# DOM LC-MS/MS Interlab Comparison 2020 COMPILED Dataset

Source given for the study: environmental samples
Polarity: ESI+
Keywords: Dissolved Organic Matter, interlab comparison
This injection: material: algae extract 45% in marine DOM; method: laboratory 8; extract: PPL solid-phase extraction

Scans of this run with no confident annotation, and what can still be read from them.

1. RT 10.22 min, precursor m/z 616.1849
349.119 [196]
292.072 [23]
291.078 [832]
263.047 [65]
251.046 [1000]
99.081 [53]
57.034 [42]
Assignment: Tentatively CC(COP(=O)(Oc1ccccc1)Oc1ccccc1)OC(C)COP(=O)(Oc1ccccc1)Oc1ccccc1 or a related isomer (C30H32O9P2, [M+NH4]+). Likely class: Organic phosphoric acids and derivatives.
Fragment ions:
m/z 57.034 C3H5O+
m/z 99.081 C6H11O+
m/z 251.046 C12H12O4P+
m/z 263.047 C13H12O4P+
m/z 291.078 C15H16O4P+
m/z 349.119 C18H22O5P+
Possible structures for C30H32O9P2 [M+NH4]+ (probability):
CC(COP(=O)(Oc1ccccc1)Oc1ccccc1)OC(C)COP(=O)(Oc1ccccc1)Oc1ccccc1: 11%
O=P(OCCCOCCCOP(=O)(Oc1ccccc1)Oc1ccccc1)(Oc1ccccc1)Oc1ccccc1 (in silico): 8%
CC(COCC(C)OP(=O)(Oc1ccccc1)Oc1ccccc1)OP(=O)(Oc1ccccc1)Oc1ccccc1 (in silico): 7%
other: 74%

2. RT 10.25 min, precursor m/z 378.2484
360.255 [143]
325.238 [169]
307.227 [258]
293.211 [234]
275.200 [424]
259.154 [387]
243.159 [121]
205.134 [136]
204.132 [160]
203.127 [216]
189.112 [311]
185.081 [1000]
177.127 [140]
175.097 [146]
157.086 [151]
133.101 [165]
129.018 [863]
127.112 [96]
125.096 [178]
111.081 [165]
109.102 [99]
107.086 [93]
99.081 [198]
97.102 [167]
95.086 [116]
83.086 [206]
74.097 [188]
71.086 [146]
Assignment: Tentatively Tributyl citrate, CCCCOC(=O)CC(O)(CC(=O)OCCCC)C(=O)OCCCC (C18H32O7, [M+NH4]+). Likely class: Carboxylic acids and derivatives.
Fragment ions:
m/z 71.086 C5H11+
m/z 83.086 C6H11+
m/z 95.086 C7H11+
m/z 97.102 C7H13+
m/z 99.081 C6H11O+
m/z 107.086 C8H11+
m/z 109.102 C8H13+
m/z 111.081 C7H11O+
m/z 125.096 C8H13O+
m/z 127.112 C8H15O+
m/z 129.018 C5H5O4+
m/z 133.101 C10H13+
m/z 157.086 C8H13O3+
m/z 175.097 C8H15O4+
m/z 177.127 C12H17O+
m/z 185.081 C9H13O4+
m/z 189.112 C9H17O4+
m/z 203.127 C10H19O4+
m/z 243.159 C13H23O4+
m/z 259.154 C13H23O5+
Possible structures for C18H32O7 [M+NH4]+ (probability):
Tributyl citrate, CCCCOC(=O)CC(O)(CC(=O)OCCCC)C(=O)OCCCC: 58%
tris(2-methylpropyl) 2-hydroxypropane-1,2,3-tricarboxylate, CC(C)COC(=O)CC(O)(CC(=O)OCC(C)C)C(=O)OCC(C)C: 5%
other: 37%

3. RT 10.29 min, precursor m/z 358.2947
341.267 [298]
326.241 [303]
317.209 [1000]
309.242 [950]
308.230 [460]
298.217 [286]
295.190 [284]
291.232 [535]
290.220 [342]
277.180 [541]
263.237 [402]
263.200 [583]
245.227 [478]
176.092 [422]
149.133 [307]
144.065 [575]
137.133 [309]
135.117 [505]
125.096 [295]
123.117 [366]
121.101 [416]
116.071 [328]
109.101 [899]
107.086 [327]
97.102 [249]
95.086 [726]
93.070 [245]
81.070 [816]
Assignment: Ion formula probably C20H40NO4+.
Fragment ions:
m/z 81.070 C6H9+
m/z 93.070 C7H9+
m/z 95.086 C7H11+
m/z 97.102 C7H13+
m/z 107.086 C8H11+
m/z 109.101 C8H13+
m/z 116.071 C5H10NO2+
m/z 121.101 C9H13+
m/z 123.117 C9H15+
m/z 125.096 C8H13O+
m/z 135.117 C10H15+
m/z 137.133 C10H17+
m/z 144.065 C6H10NO3+
m/z 149.133 C11H17+
m/z 176.092 C7H14NO4+
m/z 245.227 C18H29+
m/z 263.237 C18H31O+ (C2H9NO3 lost)
m/z 291.232 C19H31O2+ (CH9NO2 lost)
m/z 309.242 C19H33O3+ (CH7NO lost)

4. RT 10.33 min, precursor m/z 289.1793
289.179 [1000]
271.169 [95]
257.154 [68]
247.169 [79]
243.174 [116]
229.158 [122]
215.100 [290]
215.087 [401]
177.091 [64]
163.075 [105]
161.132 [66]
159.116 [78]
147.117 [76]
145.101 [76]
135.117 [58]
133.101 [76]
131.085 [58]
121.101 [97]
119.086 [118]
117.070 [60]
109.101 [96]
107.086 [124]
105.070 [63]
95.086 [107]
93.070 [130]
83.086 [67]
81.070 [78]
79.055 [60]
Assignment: The ion is C18H25O3+.
Fragment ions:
m/z 79.055 C6H7+
m/z 81.070 C6H9+
m/z 83.086 C6H11+
m/z 93.070 C7H9+
m/z 95.086 C7H11+
m/z 105.070 C8H9+
m/z 107.086 C8H11+
m/z 109.101 C8H13+
m/z 117.070 C9H9+
m/z 119.086 C9H11+
m/z 121.101 C9H13+
m/z 131.085 C10H11+
m/z 133.101 C10H13+
m/z 135.117 C10H15+
m/z 145.101 C11H13+
m/z 147.117 C11H15+
m/z 159.116 C12H15+
m/z 161.132 C12H17+
m/z 163.075 C10H11O2+
m/z 177.091 C11H13O2+
m/z 229.158 C16H21O+ (C2H4O2 lost)
m/z 243.174 C17H23O+ (CH2O2 lost)
m/z 247.169 C16H23O2+ (C2H2O lost)
m/z 257.154 C17H21O2+ (CH4O lost)
m/z 289.179 C18H25O3+ (precursor)

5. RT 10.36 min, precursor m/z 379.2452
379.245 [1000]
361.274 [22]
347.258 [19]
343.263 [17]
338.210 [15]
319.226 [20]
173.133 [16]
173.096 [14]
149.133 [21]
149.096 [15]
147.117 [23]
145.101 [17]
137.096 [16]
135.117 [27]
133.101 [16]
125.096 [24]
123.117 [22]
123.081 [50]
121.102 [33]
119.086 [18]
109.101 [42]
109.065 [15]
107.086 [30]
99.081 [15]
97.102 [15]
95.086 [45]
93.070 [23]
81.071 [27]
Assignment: Ion C20H36NaO5+, likely [M+Na]+ of C20H36O5; structure open.
Fragment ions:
m/z 81.071 C6H9+
m/z 93.070 C7H9+
m/z 95.086 C7H11+
m/z 97.102 C7H13+
m/z 99.081 C6H11O+
m/z 107.086 C8H11+
m/z 109.065 C7H9O+
m/z 109.101 C8H13+
m/z 119.086 C9H11+
m/z 121.102 C9H13+
m/z 123.081 C8H11O+
m/z 123.117 C9H15+
m/z 125.096 C8H13O+
m/z 133.101 C10H13+
m/z 135.117 C10H15+
m/z 137.096 C9H13O+
m/z 145.101 C11H13+
m/z 147.117 C11H15+
m/z 149.096 C10H13O+
m/z 149.133 C11H17+
m/z 173.096 C12H13O+
m/z 173.133 C13H17+
m/z 319.226 C18H32NaO3+ (C2H4O2 lost)
m/z 379.245 C20H36NaO5+ (precursor)

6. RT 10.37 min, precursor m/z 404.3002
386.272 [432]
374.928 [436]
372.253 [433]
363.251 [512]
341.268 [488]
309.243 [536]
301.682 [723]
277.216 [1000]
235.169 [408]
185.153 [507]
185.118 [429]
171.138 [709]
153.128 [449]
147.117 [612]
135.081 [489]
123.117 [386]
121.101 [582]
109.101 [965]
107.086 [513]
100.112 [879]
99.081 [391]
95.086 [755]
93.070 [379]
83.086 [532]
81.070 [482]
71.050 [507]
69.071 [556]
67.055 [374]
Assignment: The ion is C21H42NO6+. This scan alone may not settle the call.
Fragment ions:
m/z 67.055 C5H7+
m/z 69.071 C5H9+
m/z 71.050 C4H7O+
m/z 81.070 C6H9+
m/z 83.086 C6H11+
m/z 93.070 C7H9+
m/z 95.086 C7H11+
m/z 99.081 C6H11O+
m/z 107.086 C8H11+
m/z 109.101 C8H13+
m/z 121.101 C9H13+
m/z 123.117 C9H15+
m/z 135.081 C9H11O+
m/z 147.117 C11H15+
m/z 153.128 C10H17O+
m/z 171.138 C10H19O2+
m/z 185.118 C10H17O3+
m/z 185.153 C11H21O2+
m/z 277.216 C18H29O2+
m/z 309.243 C19H33O3+ (C2H9NO3 lost)

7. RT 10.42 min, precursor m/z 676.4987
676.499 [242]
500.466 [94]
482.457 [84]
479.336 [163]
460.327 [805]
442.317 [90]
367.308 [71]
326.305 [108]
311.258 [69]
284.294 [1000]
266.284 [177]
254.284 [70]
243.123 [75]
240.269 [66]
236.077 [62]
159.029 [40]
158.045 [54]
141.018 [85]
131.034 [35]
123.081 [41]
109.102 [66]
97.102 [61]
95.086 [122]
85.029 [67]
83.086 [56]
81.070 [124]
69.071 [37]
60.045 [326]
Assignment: Ion C36H70NO10+, likely [M+H]+ of C36H69NO10; structure open.
Fragment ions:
m/z 60.045 C2H6NO+
m/z 81.070 C6H9+
m/z 83.086 C6H11+
m/z 85.029 C4H5O2+
m/z 95.086 C7H11+
m/z 97.102 C7H13+
m/z 109.102 C8H13+
m/z 123.081 C8H11O+
m/z 141.018 C6H5O4+
m/z 158.045 C6H8NO4+
m/z 159.029 C6H7O5+
m/z 236.077 C8H14NO7+
m/z 240.269 C16H34N+
m/z 243.123 C12H19O5+
m/z 254.284 C17H36N+
m/z 266.284 C18H36N+
m/z 284.294 C18H38NO+
m/z 311.258 C19H35O3+
m/z 326.305 C20H40NO2+
m/z 442.317 C24H44NO6+
m/z 460.327 C24H46NO7+
m/z 482.457 C30H60NO3+
m/z 676.499 C36H70NO10+ (precursor)

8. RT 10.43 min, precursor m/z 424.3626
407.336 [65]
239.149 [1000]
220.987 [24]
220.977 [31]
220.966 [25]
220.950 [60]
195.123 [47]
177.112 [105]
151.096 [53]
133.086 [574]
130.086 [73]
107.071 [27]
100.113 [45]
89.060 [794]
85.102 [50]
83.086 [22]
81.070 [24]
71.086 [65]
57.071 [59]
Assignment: [M+NH4]+ of C22H46O6; probably Laureth-5, CCCCCCCCCCCCOCCOCCOCCOCCOCCO or a near isomer. Likely class: Organooxygen compounds.
Fragment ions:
m/z 57.071 C4H9+
m/z 71.086 C5H11+
m/z 85.102 C6H13+
m/z 151.096 C6H15O4+
m/z 195.123 C8H19O5+
m/z 239.149 C10H23O6+
m/z 407.336 C22H47O6+ (NH3 lost)
Possible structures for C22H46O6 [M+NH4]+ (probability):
Laureth-5, CCCCCCCCCCCCOCCOCCOCCOCCOCCO: 78%
other: 22%

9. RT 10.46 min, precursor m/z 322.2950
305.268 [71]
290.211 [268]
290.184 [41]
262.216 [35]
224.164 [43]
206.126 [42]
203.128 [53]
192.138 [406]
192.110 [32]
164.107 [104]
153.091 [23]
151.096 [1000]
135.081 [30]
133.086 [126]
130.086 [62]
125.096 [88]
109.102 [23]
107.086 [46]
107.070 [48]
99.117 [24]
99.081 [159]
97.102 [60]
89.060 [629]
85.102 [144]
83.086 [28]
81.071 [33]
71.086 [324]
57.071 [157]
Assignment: Tentatively 2-[2-(2-undecoxyethoxy)ethoxy]ethanol, CCCCCCCCCCCOCCOCCOCCO or a related isomer (C17H36O4, [M+NH4]+). Likely class: Organooxygen compounds.
Fragment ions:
m/z 57.071 C4H9+
m/z 71.086 C5H11+
m/z 85.102 C6H13+
m/z 97.102 C7H13+
m/z 99.081 C6H11O+
m/z 107.070 C4H11O3+
m/z 107.086 C8H11+
m/z 125.096 C8H13O+
m/z 151.096 C6H15O4+
m/z 305.268 C17H37O4+ (NH3 lost)
Possible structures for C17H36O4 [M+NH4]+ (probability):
2-[2-(2-undecoxyethoxy)ethoxy]ethanol, CCCCCCCCCCCOCCOCCOCCO: 68%
other: 32%

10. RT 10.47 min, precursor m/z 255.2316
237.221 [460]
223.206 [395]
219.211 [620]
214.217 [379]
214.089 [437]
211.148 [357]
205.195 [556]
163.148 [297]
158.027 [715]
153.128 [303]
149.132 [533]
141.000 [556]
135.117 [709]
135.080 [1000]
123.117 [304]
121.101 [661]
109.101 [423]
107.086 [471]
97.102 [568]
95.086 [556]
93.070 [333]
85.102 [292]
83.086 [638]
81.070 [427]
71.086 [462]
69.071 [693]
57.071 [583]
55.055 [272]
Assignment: The ion is C16H31O2+. Likely class: Fatty Acyls.
Fragment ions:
m/z 55.055 C4H7+
m/z 57.071 C4H9+
m/z 69.071 C5H9+
m/z 71.086 C5H11+
m/z 81.070 C6H9+
m/z 83.086 C6H11+
m/z 85.102 C6H13+
m/z 93.070 C7H9+
m/z 95.086 C7H11+
m/z 97.102 C7H13+
m/z 107.086 C8H11+
m/z 109.101 C8H13+
m/z 121.101 C9H13+
m/z 123.117 C9H15+
m/z 135.117 C10H15+
m/z 153.128 C10H17O+
m/z 205.195 C15H25+ (CH6O2 lost)
m/z 219.211 C16H27+ (2 H2O lost)
m/z 223.206 C15H27O+ (CH4O lost)
m/z 237.221 C16H29O+ (H2O lost)
Possible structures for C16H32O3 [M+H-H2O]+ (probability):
methyl 10-hydroxypentadecanoate, CCCCCC(O)CCCCCCCCC(=O)OC: 6%
methyl 8-hydroxypentadecanoate, CCCCCCCC(O)CCCCCCC(=O)OC: 5%
methyl 7-hydroxypentadecanoate, CCCCCCCCC(O)CCCCCC(=O)OC: 5%
methyl 9-hydroxypentadecanoate, CCCCCCC(O)CCCCCCCC(=O)OC: 5%
other: 79%

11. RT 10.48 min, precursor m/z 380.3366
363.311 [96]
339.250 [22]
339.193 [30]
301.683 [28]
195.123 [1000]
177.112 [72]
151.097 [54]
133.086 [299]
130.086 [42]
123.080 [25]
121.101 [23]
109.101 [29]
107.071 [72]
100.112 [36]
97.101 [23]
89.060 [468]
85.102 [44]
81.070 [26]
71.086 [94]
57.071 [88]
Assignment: [M+NH4]+ of C20H42O5; probably 3,6,9,12-Tetraoxatetracosan-1-ol, CCCCCCCCCCCCOCCOCCOCCOCCO or a near isomer. Likely class: Organooxygen compounds.
Fragment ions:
m/z 57.071 C4H9+
m/z 71.086 C5H11+
m/z 85.102 C6H13+
m/z 107.071 C4H11O3+
m/z 151.097 C6H15O4+
m/z 195.123 C8H19O5+
m/z 363.311 C20H43O5+ (NH3 lost)
Possible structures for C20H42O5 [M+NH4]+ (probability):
3,6,9,12-Tetraoxatetracosan-1-ol, CCCCCCCCCCCCOCCOCCOCCOCCO: 75%
2-[2-[2-[2-(3-methylundecoxy)ethoxy]ethoxy]ethoxy]ethanol, CCCCCCCCC(C)CCOCCOCCOCCOCCO: 3%
other: 22%

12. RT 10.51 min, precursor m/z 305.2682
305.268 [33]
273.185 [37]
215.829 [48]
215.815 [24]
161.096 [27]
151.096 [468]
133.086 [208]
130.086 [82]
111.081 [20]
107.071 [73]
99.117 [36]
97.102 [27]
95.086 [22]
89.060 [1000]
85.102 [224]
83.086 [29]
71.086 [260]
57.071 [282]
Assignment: [M+H]+ of C17H36O4; probably 2-[2-(2-undecoxyethoxy)ethoxy]ethanol, CCCCCCCCCCCOCCOCCOCCO or a near isomer. Likely class: Organooxygen compounds.
Fragment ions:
m/z 57.071 C4H9+
m/z 71.086 C5H11+
m/z 85.102 C6H13+
m/z 107.071 C4H11O3+
m/z 151.096 C6H15O4+
m/z 305.268 C17H37O4+ (precursor)
Possible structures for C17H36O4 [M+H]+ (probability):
2-[2-(2-undecoxyethoxy)ethoxy]ethanol, CCCCCCCCCCCOCCOCCOCCO: 71%
2-[2-[2-(2-methyldecoxy)ethoxy]ethoxy]ethanol, CCCCCCCCC(C)COCCOCCOCCO: 4%
other: 25%

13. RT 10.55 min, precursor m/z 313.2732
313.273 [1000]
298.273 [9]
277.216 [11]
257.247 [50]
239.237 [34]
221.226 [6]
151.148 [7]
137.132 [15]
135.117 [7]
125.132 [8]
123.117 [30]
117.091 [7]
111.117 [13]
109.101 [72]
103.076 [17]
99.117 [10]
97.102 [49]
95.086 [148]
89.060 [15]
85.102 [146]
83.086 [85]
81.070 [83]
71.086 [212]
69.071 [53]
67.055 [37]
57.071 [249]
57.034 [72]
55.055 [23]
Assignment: Likely the lipid MG 16:0 (C19H38O4, [M+H-H2O]+).
Fragment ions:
m/z 55.055 C4H7+
m/z 57.034 C3H5O+
m/z 57.071 C4H9+
m/z 67.055 C5H7+
m/z 69.071 C5H9+
m/z 71.086 C5H11+
m/z 81.070 C6H9+
m/z 83.086 C6H11+
m/z 85.102 C6H13+
m/z 95.086 C7H11+
m/z 97.102 C7H13+
m/z 103.076 C5H11O2+
m/z 109.101 C8H13+
m/z 111.117 C8H15+
m/z 123.117 C9H15+
m/z 137.132 C10H17+
m/z 239.237 C16H31O+ (C3H6O2 lost)
m/z 257.247 C16H33O2+ (C3H4O lost)
m/z 313.273 C19H37O3+ (precursor)

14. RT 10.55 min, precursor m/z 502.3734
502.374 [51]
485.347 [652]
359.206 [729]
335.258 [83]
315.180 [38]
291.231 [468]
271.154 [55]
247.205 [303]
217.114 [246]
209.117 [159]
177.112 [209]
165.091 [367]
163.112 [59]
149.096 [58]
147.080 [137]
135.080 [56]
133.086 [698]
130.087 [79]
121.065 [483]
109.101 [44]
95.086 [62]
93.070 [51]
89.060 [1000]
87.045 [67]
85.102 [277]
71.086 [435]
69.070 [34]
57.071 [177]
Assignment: Tentatively CCCCCCCCCc1ccc(OCCOCCOCCOCCOCCOCCO)cc1 or a related isomer (C27H48O7, [M+NH4]+). Likely class: Benzene and substituted derivatives.
Fragment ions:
m/z 57.071 C4H9+
m/z 71.086 C5H11+
m/z 85.102 C6H13+
m/z 87.045 C4H7O2+
m/z 93.070 C7H9+
m/z 95.086 C7H11+
m/z 109.101 C8H13+
m/z 121.065 C8H9O+
m/z 135.080 C9H11O+
m/z 147.080 C10H11O+
m/z 149.096 C10H13O+
m/z 163.112 C11H15O+
m/z 165.091 C10H13O2+
m/z 209.117 C12H17O3+
m/z 247.205 C17H27O+
m/z 271.154 C14H23O5+
m/z 359.206 C18H31O7+
m/z 485.347 C27H49O7+ (NH3 lost)
m/z 502.374 C27H52NO7+ (precursor)
Possible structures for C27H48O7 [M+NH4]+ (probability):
CCCCCCC(C)(C)c1ccc(OCCOCCOCCOCCOCCOCCO)cc1: 21%
CCCCCCCCCc1ccc(OCCOCCOCCOCCOCCOCCO)cc1: 14%
other: 65%

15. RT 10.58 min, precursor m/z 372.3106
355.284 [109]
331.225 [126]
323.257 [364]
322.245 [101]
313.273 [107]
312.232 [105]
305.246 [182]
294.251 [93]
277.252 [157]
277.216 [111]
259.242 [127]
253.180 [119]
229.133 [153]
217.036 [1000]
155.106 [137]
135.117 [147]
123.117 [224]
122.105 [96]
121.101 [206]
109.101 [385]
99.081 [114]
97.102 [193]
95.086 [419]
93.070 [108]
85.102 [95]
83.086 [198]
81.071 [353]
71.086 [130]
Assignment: Ion C21H42NO4+, likely [M+NH4]+ of C21H38O4; structure open.
Fragment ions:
m/z 71.086 C5H11+
m/z 81.071 C6H9+
m/z 83.086 C6H11+
m/z 85.102 C6H13+
m/z 93.070 C7H9+
m/z 95.086 C7H11+
m/z 97.102 C7H13+
m/z 99.081 C6H11O+
m/z 109.101 C8H13+
m/z 121.101 C9H13+
m/z 123.117 C9H15+
m/z 135.117 C10H15+
m/z 155.106 C9H15O2+
m/z 259.242 C19H31+
m/z 277.216 C18H29O2+ (C3H13NO2 lost)
m/z 277.252 C19H33O+ (C2H9NO3 lost)
m/z 313.273 C19H37O3+ (C2H5NO lost)
m/z 355.284 C21H39O4+ (NH3 lost)

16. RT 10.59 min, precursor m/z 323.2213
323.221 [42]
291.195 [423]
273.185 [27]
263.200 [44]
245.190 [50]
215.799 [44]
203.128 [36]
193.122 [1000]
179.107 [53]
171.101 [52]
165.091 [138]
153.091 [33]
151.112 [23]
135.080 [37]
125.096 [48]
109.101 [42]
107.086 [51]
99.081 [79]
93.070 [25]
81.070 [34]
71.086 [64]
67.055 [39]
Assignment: Ion C19H31O4+, likely [M+H]+ of C19H30O4; structure open.
Fragment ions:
m/z 71.086 C5H11+
m/z 99.081 C6H11O+
m/z 107.086 C8H11+
m/z 109.101 C8H13+
m/z 125.096 C8H13O+
m/z 165.091 C10H13O2+
m/z 171.101 C9H15O3+
m/z 179.107 C11H15O2+
m/z 193.122 C12H17O2+
m/z 245.190 C17H25O+ (C2H6O3 lost)
m/z 263.200 C17H27O2+ (C2H4O2 lost)
m/z 291.195 C18H27O3+ (CH4O lost)
m/z 323.221 C19H31O4+ (precursor)

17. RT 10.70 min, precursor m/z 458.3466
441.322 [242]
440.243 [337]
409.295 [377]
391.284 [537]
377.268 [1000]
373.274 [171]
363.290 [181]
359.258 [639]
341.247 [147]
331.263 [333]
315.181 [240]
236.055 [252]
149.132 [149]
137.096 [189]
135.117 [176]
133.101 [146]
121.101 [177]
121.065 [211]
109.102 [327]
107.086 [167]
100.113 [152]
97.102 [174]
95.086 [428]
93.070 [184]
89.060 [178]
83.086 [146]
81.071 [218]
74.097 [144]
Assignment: Ion C25H48NO6+, likely [M+NH4]+ of C25H44O6; structure open.
Fragment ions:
m/z 81.071 C6H9+
m/z 83.086 C6H11+
m/z 93.070 C7H9+
m/z 95.086 C7H11+
m/z 97.102 C7H13+
m/z 107.086 C8H11+
m/z 109.102 C8H13+
m/z 121.065 C8H9O+
m/z 121.101 C9H13+
m/z 133.101 C10H13+
m/z 135.117 C10H15+
m/z 137.096 C9H13O+
m/z 149.132 C11H17+
m/z 315.181 C16H27O6+
m/z 331.263 C22H35O2+
m/z 341.247 C23H33O2+
m/z 359.258 C23H35O3+ (C2H13NO3 lost)
m/z 363.290 C23H39O3+ (C2H9NO3 lost)
m/z 373.274 C24H37O3+ (CH11NO3 lost)
m/z 391.284 C24H39O4+ (CH9NO2 lost)
m/z 409.295 C24H41O5+ (CH7NO lost)
m/z 441.322 C25H45O6+ (NH3 lost)

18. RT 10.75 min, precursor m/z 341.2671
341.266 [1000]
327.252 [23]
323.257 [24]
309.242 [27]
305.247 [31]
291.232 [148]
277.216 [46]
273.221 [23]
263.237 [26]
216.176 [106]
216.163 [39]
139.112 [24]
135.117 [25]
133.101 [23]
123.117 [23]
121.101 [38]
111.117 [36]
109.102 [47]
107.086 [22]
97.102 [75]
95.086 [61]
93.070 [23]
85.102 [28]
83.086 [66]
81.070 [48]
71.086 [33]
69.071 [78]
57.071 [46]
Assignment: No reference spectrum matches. No confident formula. Mass differences fit H2O to 323.257, CH4O to 309.242, 2 H2O to 305.247. By mass alone: 139.112 C9H15O+, 135.117 C10H15+, 133.101 C10H13+, 123.117 C9H15+, 121.101 C9H13+, 111.117 C8H15+, 109.102 C8H13+, 107.086 C8H11+, 97.102 C7H13+, 95.086 C7H11+, 93.070 C7H9+, 85.102 C6H13+, 83.086 C6H11+, 81.070 C6H9+.

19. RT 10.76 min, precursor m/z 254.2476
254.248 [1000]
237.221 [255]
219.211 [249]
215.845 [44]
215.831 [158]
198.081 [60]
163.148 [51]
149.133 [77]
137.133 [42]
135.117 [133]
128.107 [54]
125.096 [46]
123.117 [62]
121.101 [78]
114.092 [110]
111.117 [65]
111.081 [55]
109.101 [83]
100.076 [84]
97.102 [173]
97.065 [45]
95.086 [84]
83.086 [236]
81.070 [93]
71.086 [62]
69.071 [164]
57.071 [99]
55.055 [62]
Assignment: Ion C16H32NO+, likely [M+H]+ of C16H31NO; structure open. Likely class: Fatty Acyls.
Fragment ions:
m/z 55.055 C4H7+
m/z 57.071 C4H9+
m/z 69.071 C5H9+
m/z 71.086 C5H11+
m/z 81.070 C6H9+
m/z 83.086 C6H11+
m/z 95.086 C7H11+
m/z 97.065 C6H9O+
m/z 97.102 C7H13+
m/z 100.076 C5H10NO+
m/z 109.101 C8H13+
m/z 111.081 C7H11O+
m/z 111.117 C8H15+
m/z 114.092 C6H12NO+
m/z 121.101 C9H13+
m/z 123.117 C9H15+
m/z 125.096 C8H13O+
m/z 128.107 C7H14NO+
m/z 135.117 C10H15+
m/z 137.133 C10H17+
m/z 219.211 C16H27+ (H2O + NH3 lost)
m/z 237.221 C16H29O+ (NH3 lost)
m/z 254.248 C16H32NO+ (precursor)
